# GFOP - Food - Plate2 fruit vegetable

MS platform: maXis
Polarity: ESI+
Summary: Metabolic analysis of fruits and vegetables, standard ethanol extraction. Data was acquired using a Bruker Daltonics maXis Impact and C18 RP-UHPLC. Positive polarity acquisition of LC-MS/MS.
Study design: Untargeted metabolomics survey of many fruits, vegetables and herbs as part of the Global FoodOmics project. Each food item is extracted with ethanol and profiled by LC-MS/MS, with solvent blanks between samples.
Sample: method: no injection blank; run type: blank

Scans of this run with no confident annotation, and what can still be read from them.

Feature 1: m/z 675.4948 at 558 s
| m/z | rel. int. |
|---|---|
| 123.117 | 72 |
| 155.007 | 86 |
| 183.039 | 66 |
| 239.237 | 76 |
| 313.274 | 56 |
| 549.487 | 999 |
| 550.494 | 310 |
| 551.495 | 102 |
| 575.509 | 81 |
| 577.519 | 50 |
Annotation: [M+H]+ of C37H71O8P; a weak lead is CCCCCCC=CCCCCCCCC(=O)OC(COC(=O)CCCCCCCCCCCCCCC)COP(=O)(O)OCC or something close to it.
Chance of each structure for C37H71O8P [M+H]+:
  0.60 CCCCCCC=CCCCCCCCC(=O)OC(COC(=O)CCCCCCCCCCCCCCC)COP(=O)(O)OCC
  0.05 CCCCCCCCCC=CCCCCCCCC(=O)OC(COC(=O)CCCCCCCCCCCC)COP(=O)(O)OCC
  0.35 not listed
Annotated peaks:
  123.117 C9H15+
  239.237 C16H31O+
  313.274 C19H37O3+
  549.487 C35H65O4+
  577.519 C37H69O4+

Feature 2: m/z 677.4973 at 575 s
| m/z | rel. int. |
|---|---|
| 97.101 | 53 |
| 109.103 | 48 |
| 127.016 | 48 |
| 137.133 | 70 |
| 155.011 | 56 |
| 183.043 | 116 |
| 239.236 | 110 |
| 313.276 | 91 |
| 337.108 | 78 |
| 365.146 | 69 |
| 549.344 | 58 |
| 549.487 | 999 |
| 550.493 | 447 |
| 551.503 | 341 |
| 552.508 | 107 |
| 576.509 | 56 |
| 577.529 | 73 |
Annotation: Ion formula probably C38H70NaO8+.
Annotated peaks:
  97.101 C7H13+
  137.133 C10H17+
  183.043 C12H7O2+
  239.236 C16H31O+

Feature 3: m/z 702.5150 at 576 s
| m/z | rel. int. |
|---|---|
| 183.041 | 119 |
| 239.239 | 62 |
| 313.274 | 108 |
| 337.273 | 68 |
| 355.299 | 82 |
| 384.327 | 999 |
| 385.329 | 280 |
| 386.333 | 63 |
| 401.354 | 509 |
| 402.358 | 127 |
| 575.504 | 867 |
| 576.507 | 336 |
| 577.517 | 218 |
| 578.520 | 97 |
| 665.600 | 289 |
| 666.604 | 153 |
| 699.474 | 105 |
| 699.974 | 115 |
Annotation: Ion formula probably C39H74O8P+. The selected precursor is its M+1 isotope peak.

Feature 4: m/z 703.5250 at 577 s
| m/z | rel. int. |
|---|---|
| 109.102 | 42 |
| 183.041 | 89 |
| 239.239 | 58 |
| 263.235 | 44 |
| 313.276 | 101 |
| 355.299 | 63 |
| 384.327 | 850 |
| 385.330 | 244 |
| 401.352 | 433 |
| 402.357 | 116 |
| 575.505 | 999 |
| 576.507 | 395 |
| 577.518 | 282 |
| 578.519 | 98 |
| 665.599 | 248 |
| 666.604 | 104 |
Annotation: Ion formula probably C39H76O8P+. Another ion of the same compound would help confirm this.

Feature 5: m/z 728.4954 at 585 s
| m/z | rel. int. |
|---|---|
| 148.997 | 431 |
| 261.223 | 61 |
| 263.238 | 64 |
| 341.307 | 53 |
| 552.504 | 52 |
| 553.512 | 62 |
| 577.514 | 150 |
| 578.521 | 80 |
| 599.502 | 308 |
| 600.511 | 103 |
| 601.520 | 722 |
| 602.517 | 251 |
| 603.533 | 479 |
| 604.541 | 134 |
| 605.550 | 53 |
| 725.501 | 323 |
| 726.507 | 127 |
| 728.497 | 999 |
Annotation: Unknown.

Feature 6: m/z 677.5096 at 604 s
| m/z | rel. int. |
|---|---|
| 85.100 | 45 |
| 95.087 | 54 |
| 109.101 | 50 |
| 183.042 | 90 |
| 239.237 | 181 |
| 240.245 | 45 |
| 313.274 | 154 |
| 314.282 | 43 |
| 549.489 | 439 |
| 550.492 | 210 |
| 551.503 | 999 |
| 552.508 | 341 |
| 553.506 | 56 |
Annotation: [M+H]+ of C37H73O8P; a weak lead is CCCCCCCCCCCCCCCCC(=O)OC(COC(=O)CCCCCCCCCCCCCC)COP(=O)(O)OCC or something close to it. Likely class: Glycerophospholipids.
Chance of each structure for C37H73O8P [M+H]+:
  0.30 1,2-dipalmitoyl-glycero-3-phosphoethanol, CCCCCCCCCCCCCCCC(=O)OCC(COP(=O)(O)OCC)OC(=O)CCCCCCCCCCCCCCC
  0.08 CCCCCCCCCCCCCCCC(=O)OCC(COP(=O)(O)CCO)OC(=O)CCCCCCCCCCCCCCC
  0.06 CCCCCCCCCCCCCCCCCCCC(=O)OC(COC(=O)CCCCCCCCCCC)COP(=O)(O)OCC
  0.05 CCCCCCCCCCCCCCCCC(=O)OC(COC(=O)CCCCCCCCCCCCCC)COP(=O)(O)OCC
  0.03 CCCCCCCCCCCCCCCCCCC(=O)OC(COC(=O)CCCCCCCCCCCC)COP(=O)(O)OCC
  0.48 not listed
Annotated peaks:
  109.101 C8H13+
  183.042 C5H12O5P+
  239.237 C16H31O+
  313.274 C19H37O3+
  549.489 C35H65O4+
  551.503 C35H67O4+

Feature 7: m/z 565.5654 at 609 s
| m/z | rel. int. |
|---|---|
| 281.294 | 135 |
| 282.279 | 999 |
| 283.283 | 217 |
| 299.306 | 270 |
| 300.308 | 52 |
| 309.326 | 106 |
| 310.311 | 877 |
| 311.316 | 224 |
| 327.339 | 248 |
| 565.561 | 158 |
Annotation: [M+H]+ of C36H72N2O2; a weak lead is N-[2-(hexadecanoylamino)ethyl]octadecanamide, CCCCCCCCCCCCCCCCCC(=O)NCCNC(=O)CCCCCCCCCCCCCCC or something close to it.
Chance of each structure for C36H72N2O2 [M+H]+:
  0.43 N-[2-(hexadecanoylamino)ethyl]octadecanamide, CCCCCCCCCCCCCCCCCC(=O)NCCNC(=O)CCCCCCCCCCCCCCC
  0.57 not listed
Annotated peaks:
  281.294 C18H37N2+
  282.279 C18H36NO+
  299.306 C18H39N2O+
  309.326 C20H41N2+
  310.311 C20H40NO+
  327.339 C20H43N2O+
  565.561 precursor

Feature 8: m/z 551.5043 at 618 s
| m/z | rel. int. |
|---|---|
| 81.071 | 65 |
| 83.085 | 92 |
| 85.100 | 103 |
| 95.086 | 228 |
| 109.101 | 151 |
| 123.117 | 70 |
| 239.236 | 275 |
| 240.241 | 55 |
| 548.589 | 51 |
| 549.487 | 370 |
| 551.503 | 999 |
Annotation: Composition C35H67O4+; not identified further.

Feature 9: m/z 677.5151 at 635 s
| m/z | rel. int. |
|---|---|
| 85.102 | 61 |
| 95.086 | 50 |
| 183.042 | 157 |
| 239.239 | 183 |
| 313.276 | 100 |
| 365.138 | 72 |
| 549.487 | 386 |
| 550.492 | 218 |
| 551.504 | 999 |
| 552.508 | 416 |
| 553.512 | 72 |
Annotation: [M+H]+ of C37H73O8P; a weak lead is CCCCCCCCCCCCCCCCC(=O)OC(COC(=O)CCCCCCCCCCCCCC)COP(=O)(O)OCC or something close to it.
Chance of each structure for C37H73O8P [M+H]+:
  0.30 1,2-dipalmitoyl-glycero-3-phosphoethanol, CCCCCCCCCCCCCCCC(=O)OCC(COP(=O)(O)OCC)OC(=O)CCCCCCCCCCCCCCC
  0.08 CCCCCCCCCCCCCCCC(=O)OCC(COP(=O)(O)CCO)OC(=O)CCCCCCCCCCCCCCC
  0.06 CCCCCCCCCCCCCCCCCCCC(=O)OC(COC(=O)CCCCCCCCCCC)COP(=O)(O)OCC
  0.05 CCCCCCCCCCCCCCCCC(=O)OC(COC(=O)CCCCCCCCCCCCCC)COP(=O)(O)OCC
  0.03 CCCCCCCCCCCCCCCCCCC(=O)OC(COC(=O)CCCCCCCCCCCC)COP(=O)(O)OCC
  0.48 not listed
Annotated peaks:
  85.102 C6H13+
  95.086 C7H11+
  183.042 C5H12O5P+
  549.487 C35H65O4+
  551.504 C35H67O4+

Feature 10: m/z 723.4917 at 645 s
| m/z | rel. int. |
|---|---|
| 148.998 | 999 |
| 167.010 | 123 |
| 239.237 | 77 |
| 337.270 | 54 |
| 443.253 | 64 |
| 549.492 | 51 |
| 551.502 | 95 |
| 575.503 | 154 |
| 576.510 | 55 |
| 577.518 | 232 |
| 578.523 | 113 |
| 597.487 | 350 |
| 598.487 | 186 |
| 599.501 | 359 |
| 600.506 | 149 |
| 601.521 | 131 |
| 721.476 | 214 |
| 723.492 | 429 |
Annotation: C41H72O8P+; most likely C41H71O8P as [M+H]+. No structure assigned. A better scan would help confirm this.
Chance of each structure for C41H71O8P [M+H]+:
  0.30 CCC=CCC=CCC=CCCCCCCCC(=O)OC(COC(=O)CCCCCCCC=CCC=CCCCCC)COP(=O)(O)OCC
  0.70 not listed
Annotated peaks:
  167.010 C4H8O5P+
  239.237 C16H31O+
  551.502 C35H67O4+
  575.503 C37H67O4+
  577.518 C37H69O4+
  599.501 C39H67O4+
  601.521 C39H69O4+
  723.492 precursor

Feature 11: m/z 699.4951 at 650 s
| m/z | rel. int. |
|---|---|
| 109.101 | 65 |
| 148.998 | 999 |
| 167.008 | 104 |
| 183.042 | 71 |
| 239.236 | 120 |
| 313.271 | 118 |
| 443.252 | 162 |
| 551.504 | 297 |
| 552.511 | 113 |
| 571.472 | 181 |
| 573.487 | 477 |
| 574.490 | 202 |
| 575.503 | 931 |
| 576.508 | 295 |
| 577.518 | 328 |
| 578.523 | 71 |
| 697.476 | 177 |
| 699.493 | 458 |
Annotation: Ion formula probably C39H72O8P+. A better scan would help confirm this.
Annotated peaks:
  109.101 C8H13+
  183.042 C5H12O5P+
  239.236 C16H31O+
  551.504 C35H67O4+
  571.472 C37H63O4+
  573.487 C37H65O4+
  575.503 C37H67O4+
  577.518 C37H69O4+
  699.493 precursor

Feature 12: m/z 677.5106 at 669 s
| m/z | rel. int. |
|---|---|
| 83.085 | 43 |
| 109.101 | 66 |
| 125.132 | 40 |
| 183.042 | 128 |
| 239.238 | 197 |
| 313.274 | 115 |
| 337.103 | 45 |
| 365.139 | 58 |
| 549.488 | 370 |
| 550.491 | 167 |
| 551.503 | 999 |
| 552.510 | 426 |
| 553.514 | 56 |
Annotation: [M+H]+ of C37H73O8P; a weak lead is CCCCCCCCCCCCCCCCC(=O)OC(COC(=O)CCCCCCCCCCCCCC)COP(=O)(O)OCC or something close to it. Likely class: Glycerophospholipids.
Chance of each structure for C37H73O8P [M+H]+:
  0.30 1,2-dipalmitoyl-glycero-3-phosphoethanol, CCCCCCCCCCCCCCCC(=O)OCC(COP(=O)(O)OCC)OC(=O)CCCCCCCCCCCCCCC
  0.08 CCCCCCCCCCCCCCCC(=O)OCC(COP(=O)(O)CCO)OC(=O)CCCCCCCCCCCCCCC
  0.06 CCCCCCCCCCCCCCCCCCCC(=O)OC(COC(=O)CCCCCCCCCCC)COP(=O)(O)OCC
  0.05 CCCCCCCCCCCCCCCCC(=O)OC(COC(=O)CCCCCCCCCCCCCC)COP(=O)(O)OCC
  0.03 CCCCCCCCCCCCCCCCCCC(=O)OC(COC(=O)CCCCCCCCCCCC)COP(=O)(O)OCC
  0.48 not listed
Annotated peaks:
  83.085 C6H11+
  109.101 C8H13+
  125.132 C9H17+
  183.042 C5H12O5P+
  239.238 C16H31O+
  313.274 C19H37O3+
  549.488 C35H65O4+
  551.503 C35H67O4+

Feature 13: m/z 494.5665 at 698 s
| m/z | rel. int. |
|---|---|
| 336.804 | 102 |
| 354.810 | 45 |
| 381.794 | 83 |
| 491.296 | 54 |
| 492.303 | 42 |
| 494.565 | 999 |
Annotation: Reads as inorganic or metal-containing ion. A better scan would help confirm this.

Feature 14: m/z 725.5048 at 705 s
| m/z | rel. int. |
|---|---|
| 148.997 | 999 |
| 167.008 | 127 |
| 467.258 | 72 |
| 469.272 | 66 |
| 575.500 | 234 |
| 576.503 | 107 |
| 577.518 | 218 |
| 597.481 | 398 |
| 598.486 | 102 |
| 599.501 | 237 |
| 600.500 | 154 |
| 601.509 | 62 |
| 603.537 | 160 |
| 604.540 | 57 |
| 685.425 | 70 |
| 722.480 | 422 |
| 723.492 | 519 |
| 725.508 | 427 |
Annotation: C39H75NaO8P+; most likely C39H75O8P as [M+Na]+. No structure assigned. Likely class: Glycerophospholipids.
Chance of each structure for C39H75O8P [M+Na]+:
  0.30 1-palmitoyl-2-oleoyl-glycero-3-phosphoethanol, CCCCCCCCC=CCCCCCCCC(=O)OC(COC(=O)CCCCCCCCCCCCCCC)COP(=O)(O)OCC
  0.11 CCCCCCCCC=CCCCCCCCC(=O)OCC(COP(=O)(O)OCC)OC(=O)CCCCCCCCCCCCCCC
  0.59 not listed
Annotated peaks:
  148.997 C2H7NaO4P+
  167.008 C2H9NaO5P+
  469.272 C23H43NaO6P+
  599.501 C37H68NaO4+
  725.508 precursor

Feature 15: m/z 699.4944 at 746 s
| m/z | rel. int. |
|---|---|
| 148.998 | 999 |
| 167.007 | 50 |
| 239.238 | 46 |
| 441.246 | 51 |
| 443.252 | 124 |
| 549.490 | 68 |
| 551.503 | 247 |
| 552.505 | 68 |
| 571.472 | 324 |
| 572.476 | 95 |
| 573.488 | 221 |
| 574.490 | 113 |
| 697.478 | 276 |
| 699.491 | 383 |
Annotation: C37H73NaO8P+; most likely C37H73O8P as [M+Na]+. No structure assigned.
Chance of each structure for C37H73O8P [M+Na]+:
  0.24 CCCCCCCCCCCCCCCC(=O)OCC(COP(=O)(OC)OC)OC(=O)CCCCCCCCCCCCCCC
  0.20 1,2-dipalmitoyl-glycero-3-phosphoethanol, CCCCCCCCCCCCCCCC(=O)OCC(COP(=O)(O)OCC)OC(=O)CCCCCCCCCCCCCCC
  0.06 CCCCCCCCCCCCCCCC(=O)OCC(COP(=O)(O)CCO)OC(=O)CCCCCCCCCCCCCCC
  0.50 not listed
Annotated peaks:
  148.998 C2H7NaO4P+
  167.007 C2H9NaO5P+
  239.238 C16H31O+
  443.252 C21H41NaO6P+
  549.490 C35H65O4+
  573.488 C35H66NaO4+
  699.491 precursor

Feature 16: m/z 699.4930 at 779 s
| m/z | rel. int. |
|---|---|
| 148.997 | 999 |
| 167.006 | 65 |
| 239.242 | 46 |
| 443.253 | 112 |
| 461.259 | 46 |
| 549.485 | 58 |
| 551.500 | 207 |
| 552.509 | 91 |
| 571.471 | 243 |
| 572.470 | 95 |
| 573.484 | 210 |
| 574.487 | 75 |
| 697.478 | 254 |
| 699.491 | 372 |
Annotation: C37H73NaO8P+; most likely C37H73O8P as [M+Na]+. No structure assigned.
Chance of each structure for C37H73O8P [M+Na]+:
  0.24 CCCCCCCCCCCCCCCC(=O)OCC(COP(=O)(OC)OC)OC(=O)CCCCCCCCCCCCCCC
  0.20 1,2-dipalmitoyl-glycero-3-phosphoethanol, CCCCCCCCCCCCCCCC(=O)OCC(COP(=O)(O)OCC)OC(=O)CCCCCCCCCCCCCCC
  0.06 CCCCCCCCCCCCCCCC(=O)OCC(COP(=O)(O)CCO)OC(=O)CCCCCCCCCCCCCCC
  0.50 not listed
Annotated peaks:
  148.997 C2H7NaO4P+
  443.253 C21H41NaO6P+
  551.500 C33H68NaO4+
  573.484 C35H66NaO4+
  699.491 precursor
